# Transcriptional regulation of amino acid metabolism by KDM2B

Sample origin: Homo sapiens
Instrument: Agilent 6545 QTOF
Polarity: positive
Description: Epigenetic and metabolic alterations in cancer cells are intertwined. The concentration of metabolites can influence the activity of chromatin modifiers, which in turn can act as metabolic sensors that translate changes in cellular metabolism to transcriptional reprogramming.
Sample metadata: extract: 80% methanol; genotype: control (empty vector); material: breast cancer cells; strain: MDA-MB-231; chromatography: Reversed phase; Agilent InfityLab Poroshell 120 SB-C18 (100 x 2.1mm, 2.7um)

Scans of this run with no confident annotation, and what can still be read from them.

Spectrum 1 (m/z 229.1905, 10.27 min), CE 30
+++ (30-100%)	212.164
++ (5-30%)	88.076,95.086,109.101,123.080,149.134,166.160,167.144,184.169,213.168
Ion C12H25N2O2+, likely [M+NH4]+ of C12H21NO2; structure open.

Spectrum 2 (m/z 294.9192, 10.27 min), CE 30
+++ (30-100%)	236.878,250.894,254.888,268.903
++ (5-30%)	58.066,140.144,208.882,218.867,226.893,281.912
Likely inorganic or metal-containing ion.

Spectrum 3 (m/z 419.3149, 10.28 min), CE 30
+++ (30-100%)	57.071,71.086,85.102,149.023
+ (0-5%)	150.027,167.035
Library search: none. No formula scored well. By mass alone: 85.102 C6H13+, 71.086 C5H11+.

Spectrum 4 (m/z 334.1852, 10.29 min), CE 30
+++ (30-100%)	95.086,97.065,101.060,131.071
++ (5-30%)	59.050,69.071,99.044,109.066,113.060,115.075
Ion C15H28NO7+, likely [M+NH4]+ of C15H24O7; structure open.
Peak formulas, by exact mass: 59.050 C3H7O+; 69.071 C5H9+; 95.086 C7H11+; 97.065 C6H9O+; 99.044 C5H7O2+; 101.060 C5H9O2+; 109.066 C7H9O+; 113.060 C6H9O2+; 115.075 C6H11O2+; 131.071 C6H11O3+
Structure candidates for C15H24O7 [M+NH4]+, most likely first: CC1(C)OCC(C2OC(C)(C)OC2C2OC(C)(C)OC2=O)O1 (11%); other (89%)

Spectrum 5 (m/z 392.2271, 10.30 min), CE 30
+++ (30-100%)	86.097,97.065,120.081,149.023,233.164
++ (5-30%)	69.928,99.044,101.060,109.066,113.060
Ion formula C18H34NO8+; adduct and structure open. This scan alone may not settle the call.
Peak formulas, by exact mass: 97.065 C6H9O+; 99.044 C5H7O2+; 101.060 C5H9O2+; 109.066 C7H9O+; 113.060 C6H9O2+; 149.023 C8H5O3+

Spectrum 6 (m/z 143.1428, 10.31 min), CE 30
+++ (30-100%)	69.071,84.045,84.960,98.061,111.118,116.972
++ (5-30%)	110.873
Ion C9H19O+, likely [M+H]+ of C9H18O; structure open.

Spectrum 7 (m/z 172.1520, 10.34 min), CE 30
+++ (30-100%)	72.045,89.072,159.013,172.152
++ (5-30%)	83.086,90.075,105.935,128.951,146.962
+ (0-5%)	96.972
[M+H]+ of C9H18N2O; best candidate, uncertain: 3-Cyclohexyl-1,1-dimethylurea, CN(C)C(=O)NC1CCCCC1. What was isolated is the M+1 isotope of that ion.

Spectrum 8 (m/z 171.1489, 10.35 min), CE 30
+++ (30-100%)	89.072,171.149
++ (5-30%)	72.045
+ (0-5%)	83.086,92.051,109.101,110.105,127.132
[M+H]+ of C9H18N2O; best candidate, uncertain: 3-Cyclohexyl-1,1-dimethylurea, CN(C)C(=O)NC1CCCCC1.
Peak formulas, by exact mass: 72.045 C3H6NO+ (loss of C6H13N); 83.086 C6H11+ (loss of C3H8N2O); 89.072 C3H9N2O+ (loss of C6H10); 171.149 C9H19N2O+ precursor
Structure candidates for C9H18N2O [M+H]+, most likely first: 3-Cyclohexyl-1,1-dimethylurea, CN(C)C(=O)NC1CCCCC1 (65%); other (35%)

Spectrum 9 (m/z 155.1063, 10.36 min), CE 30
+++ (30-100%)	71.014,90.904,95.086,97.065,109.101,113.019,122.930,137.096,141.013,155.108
Ion C9H15O2+, likely [M+H]+ of C9H14O2; structure open.
Peak formulas, by exact mass: 71.014 C3H3O2+ (loss of C6H12); 95.086 C7H11+ (loss of C2H4O2); 97.065 C6H9O+ (loss of C3H6O); 109.101 C8H13+ (loss of CH2O2); 137.096 C9H13O+ (loss of H2O); 155.108 C9H15O2+ precursor

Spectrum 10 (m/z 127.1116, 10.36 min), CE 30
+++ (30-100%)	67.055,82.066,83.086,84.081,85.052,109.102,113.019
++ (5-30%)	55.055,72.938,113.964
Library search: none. No formula scored well. Precursor loses H2O to 109.102. By mass alone: 109.102 C8H13+, 84.081 C5H10N+, 83.086 C6H11+, 82.066 C5H8N+.

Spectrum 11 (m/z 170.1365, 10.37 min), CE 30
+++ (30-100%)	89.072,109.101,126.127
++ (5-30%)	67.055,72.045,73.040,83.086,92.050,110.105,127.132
Ion C9H17N2O+, likely [M+H]+ of C9H16N2O; structure open. What was isolated is the M+1 isotope of that ion.

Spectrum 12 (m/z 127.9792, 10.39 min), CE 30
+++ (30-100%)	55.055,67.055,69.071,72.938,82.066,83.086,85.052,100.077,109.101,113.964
Reads as iron adduct ion (FeC3H6NO+). This scan alone may not settle the call.

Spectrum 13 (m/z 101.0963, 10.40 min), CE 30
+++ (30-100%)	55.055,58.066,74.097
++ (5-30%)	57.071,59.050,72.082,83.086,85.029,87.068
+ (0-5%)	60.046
Ion formula C6H13O+; adduct and structure open. This ion alone may not settle the call.

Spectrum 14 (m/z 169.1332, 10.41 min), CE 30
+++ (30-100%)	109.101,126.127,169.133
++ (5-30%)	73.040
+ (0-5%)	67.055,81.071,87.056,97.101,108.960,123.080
Ion C9H17N2O+, likely [M+H]+ of C9H16N2O; structure open.
Peak formulas, by exact mass: 67.055 C5H7+ (loss of C4H10N2O); 73.040 C2H5N2O+ (loss of C7H12); 81.071 C6H9+ (loss of C3H8N2O); 87.056 C3H7N2O+ (loss of C6H10); 97.101 C7H13+ (loss of C2H4N2O); 109.101 C8H13+ (loss of CH4N2O); 123.080 C8H11O+ (loss of CH6N2); 126.127 C8H16N+ (loss of HNCO); 169.133 C9H17N2O+ precursor

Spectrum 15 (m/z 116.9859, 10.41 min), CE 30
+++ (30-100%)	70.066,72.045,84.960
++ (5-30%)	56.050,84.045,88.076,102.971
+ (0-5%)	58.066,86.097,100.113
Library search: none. No formula scored well. Precursor loses CH4O to 84.960.

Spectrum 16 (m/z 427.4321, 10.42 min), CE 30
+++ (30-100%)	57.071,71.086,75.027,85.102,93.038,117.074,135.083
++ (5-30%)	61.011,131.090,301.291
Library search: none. No formula scored well. By mass alone: 85.102 C6H13+, 71.086 C5H11+.

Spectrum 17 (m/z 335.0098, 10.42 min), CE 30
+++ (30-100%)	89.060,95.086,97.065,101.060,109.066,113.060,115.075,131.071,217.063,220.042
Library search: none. No formula scored well. By mass alone: 131.071 C6H11O3+, 113.060 C6H9O2+, 109.066 C7H9O+, 101.060 C5H9O2+, 97.065 C6H9O+, 95.086 C7H11+, 89.060 C4H9O2+.

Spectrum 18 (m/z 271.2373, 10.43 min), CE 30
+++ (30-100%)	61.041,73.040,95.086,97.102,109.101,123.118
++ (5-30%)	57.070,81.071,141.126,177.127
Tentative composition C15H31N2O2+.
Peak formulas, by exact mass: 57.070 C4H9+; 73.040 C2H5N2O+ (loss of C13H26O); 81.071 C6H9+ (loss of C9H22N2O2); 95.086 C7H11+ (loss of C8H20N2O2); 97.102 C7H13+ (loss of C8H18N2O2); 109.101 C8H13+ (loss of C7H18N2O2); 123.118 C9H15+ (loss of C6H16N2O2)

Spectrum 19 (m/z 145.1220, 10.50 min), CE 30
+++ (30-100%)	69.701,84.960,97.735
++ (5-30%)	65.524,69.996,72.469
Ion formula C8H17O2+; adduct and structure open. This scan alone may not settle the call. Much of the strong signal is not assigned to this ion.

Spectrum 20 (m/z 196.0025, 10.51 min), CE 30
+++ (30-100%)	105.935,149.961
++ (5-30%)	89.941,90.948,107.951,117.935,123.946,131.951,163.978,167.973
Likely inorganic or metal-containing ion.

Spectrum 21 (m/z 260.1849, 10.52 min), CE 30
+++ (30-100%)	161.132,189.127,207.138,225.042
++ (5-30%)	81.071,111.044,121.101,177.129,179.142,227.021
Tentative composition C13H26NO4+.

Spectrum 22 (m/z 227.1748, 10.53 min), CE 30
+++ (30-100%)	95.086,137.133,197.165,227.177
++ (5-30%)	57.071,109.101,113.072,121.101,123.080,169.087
Tentative composition C12H23N2O2+.
Peak formulas, by exact mass: 57.071 C4H9+ (loss of C8H14N2O2); 95.086 C7H11+ (loss of C5H12N2O2); 109.101 C8H13+ (loss of C4H10N2O2); 113.072 C5H9N2O+ (loss of C7H14O); 121.101 C9H13+ (loss of C3H10N2O2); 123.080 C8H11O+ (loss of C4H12N2O); 137.133 C10H17+ (loss of C2H6N2O2); 197.165 C11H21N2O+ (loss of CH2O); 227.177 C12H23N2O2+ precursor

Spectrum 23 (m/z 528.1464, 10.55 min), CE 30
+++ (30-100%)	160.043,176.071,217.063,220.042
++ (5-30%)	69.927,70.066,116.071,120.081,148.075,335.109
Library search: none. No formula scored well. By mass alone: 120.081 C8H10N+, 116.071 C5H10NO2+.

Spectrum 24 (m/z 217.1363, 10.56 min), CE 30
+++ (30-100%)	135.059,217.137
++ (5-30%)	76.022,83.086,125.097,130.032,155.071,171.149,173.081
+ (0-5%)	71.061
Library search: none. No formula scored well. By mass alone: 125.097 C8H13O+, 83.086 C6H11+, 71.061 C3H7N2+.

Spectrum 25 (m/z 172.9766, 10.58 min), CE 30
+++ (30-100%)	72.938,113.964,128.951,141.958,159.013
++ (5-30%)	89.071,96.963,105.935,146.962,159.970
Likely inorganic or metal-containing ion.

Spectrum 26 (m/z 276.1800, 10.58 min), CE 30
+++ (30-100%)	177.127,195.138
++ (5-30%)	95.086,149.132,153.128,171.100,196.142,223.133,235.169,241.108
Ion C13H26NO5+, likely [M+NH4]+ of C13H22O5; structure open.

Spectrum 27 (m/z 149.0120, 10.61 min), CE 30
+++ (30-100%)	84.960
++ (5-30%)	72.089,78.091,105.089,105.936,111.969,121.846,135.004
Likely inorganic or metal-containing ion. This scan alone may not settle the call.

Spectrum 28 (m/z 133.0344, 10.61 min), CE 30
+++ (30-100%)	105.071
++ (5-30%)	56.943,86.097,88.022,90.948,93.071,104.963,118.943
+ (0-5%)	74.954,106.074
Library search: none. No formula scored well.

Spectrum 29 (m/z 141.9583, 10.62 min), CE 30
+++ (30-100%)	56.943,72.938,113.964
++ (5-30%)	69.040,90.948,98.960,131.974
Likely inorganic or metal-containing ion.

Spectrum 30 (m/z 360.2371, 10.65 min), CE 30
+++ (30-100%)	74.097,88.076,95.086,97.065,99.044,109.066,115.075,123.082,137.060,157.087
Tentative composition C18H34NO6+.
Peak formulas, by exact mass: 74.097 C4H12N+; 88.076 C4H10NO+; 95.086 C7H11+; 97.065 C6H9O+; 99.044 C5H7O2+; 109.066 C7H9O+; 115.075 C6H11O2+; 123.082 C8H11O+; 137.060 C8H9O2+; 157.087 C8H13O3+
Structure candidates for C18H33NO6 [M+H]+, most likely first: OCC1NC(C(O)CCCCC2CCCC3(CCCO3)O2)C(O)C1O (11%); other (89%)
